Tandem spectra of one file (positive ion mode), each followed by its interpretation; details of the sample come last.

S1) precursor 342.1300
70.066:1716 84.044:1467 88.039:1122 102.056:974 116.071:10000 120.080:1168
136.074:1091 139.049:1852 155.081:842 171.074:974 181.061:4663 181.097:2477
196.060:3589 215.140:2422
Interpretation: Precursor loses C8H13NO5 to 139.049. Small ions: 88.039 C3H6NO2+, 84.044 C4H6NO+. No confident formula. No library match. RT 34 s.

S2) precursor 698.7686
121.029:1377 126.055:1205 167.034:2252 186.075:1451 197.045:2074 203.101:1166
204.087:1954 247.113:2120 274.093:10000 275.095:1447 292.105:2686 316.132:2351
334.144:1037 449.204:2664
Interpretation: Small ions: 126.055 C6H8NO2+. No confident formula. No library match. RT 142 s.

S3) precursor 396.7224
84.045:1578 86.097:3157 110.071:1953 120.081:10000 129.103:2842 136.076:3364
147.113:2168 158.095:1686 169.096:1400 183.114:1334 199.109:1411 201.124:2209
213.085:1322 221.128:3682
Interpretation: Small ions: 147.113 C6H15N2O2+, 136.076 C8H10NO+, 110.071 C5H8N3+, 86.097 C5H12N+. Commonly read as 136.076 (tyrosine immonium), 110.071 (histidine immonium), though other structures fit. No confident formula. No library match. RT 173 s.

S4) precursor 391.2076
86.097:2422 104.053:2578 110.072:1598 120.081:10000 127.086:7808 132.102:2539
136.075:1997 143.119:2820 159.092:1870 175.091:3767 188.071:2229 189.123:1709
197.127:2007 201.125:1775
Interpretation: Tentative composition C17H31N2O8+. The call may need more than this one scan. Estimated probability 0.54. RT 173 s.

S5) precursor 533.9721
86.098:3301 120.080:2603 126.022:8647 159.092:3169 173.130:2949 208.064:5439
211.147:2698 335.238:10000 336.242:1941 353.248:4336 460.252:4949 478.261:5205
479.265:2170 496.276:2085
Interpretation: Small ions: 159.092 C10H11N2+. Commonly read as 159.092 (tryptophan immonium), though other structures fit. No confident formula. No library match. RT 221 s.

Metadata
Organism or sample type: Mus musculus
Mass spectrometer: impact
Method: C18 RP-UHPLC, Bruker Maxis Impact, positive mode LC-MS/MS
